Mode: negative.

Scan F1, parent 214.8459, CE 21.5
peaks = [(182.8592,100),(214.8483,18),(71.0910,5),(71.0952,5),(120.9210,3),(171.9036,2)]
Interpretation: Reads as inorganic or metal-containing ion. This scan alone may not settle the call. Estimated probability 0.78. The spectrum may be mixed. RT 26.1 min.

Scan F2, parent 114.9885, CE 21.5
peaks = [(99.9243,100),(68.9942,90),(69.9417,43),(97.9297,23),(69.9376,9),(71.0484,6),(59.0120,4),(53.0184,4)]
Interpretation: Reads as inorganic or metal-containing ion. This scan alone may not settle the call. Estimated probability 0.78. The spectrum may be mixed. RT 26.2 min.

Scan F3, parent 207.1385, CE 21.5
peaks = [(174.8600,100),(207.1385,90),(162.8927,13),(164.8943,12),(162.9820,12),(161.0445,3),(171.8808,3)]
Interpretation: Ion formula C13H19O2-; adduct and structure open. Possibly formed in the source. Much of the strong signal is not assigned to this ion. The spectrum may be mixed. RT 26.1 min.

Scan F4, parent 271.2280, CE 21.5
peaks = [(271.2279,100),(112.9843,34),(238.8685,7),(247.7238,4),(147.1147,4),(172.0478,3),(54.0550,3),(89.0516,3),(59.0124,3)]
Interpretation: Tentative composition C16H31O3-. This scan alone may not settle the call. The spectrum may be mixed. RT 26.2 min.

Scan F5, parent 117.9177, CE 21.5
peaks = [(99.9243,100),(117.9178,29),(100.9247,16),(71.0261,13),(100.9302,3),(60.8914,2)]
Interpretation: Reads as inorganic or metal-containing ion. This scan alone may not settle the call. Estimated probability 0.78. The spectrum may be mixed. RT 26.2 min.

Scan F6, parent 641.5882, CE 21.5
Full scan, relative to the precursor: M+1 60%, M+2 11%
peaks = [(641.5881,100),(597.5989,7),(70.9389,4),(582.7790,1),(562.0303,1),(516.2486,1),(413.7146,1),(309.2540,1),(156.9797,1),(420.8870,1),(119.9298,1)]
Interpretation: Reads as inorganic or metal-containing ion. Estimated probability 0.65. RT 26.1 min.

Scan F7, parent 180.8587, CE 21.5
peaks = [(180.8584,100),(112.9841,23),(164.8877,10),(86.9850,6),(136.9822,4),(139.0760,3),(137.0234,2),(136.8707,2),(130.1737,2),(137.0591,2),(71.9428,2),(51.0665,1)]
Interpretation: Reads as inorganic or metal-containing ion. Estimated probability 0.80. The spectrum may be mixed. RT 26.1 min.

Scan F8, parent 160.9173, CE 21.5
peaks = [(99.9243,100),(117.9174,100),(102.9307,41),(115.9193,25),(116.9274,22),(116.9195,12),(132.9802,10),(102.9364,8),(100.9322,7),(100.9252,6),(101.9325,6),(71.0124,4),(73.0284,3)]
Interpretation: Reads as inorganic or metal-containing ion. Estimated probability 0.80. The spectrum may be mixed. RT 26.2 min.

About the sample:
Sample origin: Solanum lycopersicum
MS platform: Thermo Q Exactive Plus Orbitrap
Material: roots
Method: C30 reversed phase, negative mode
Treatment: hypoxia (48 h waterlogging)
Strain: Moneymaker
Extract: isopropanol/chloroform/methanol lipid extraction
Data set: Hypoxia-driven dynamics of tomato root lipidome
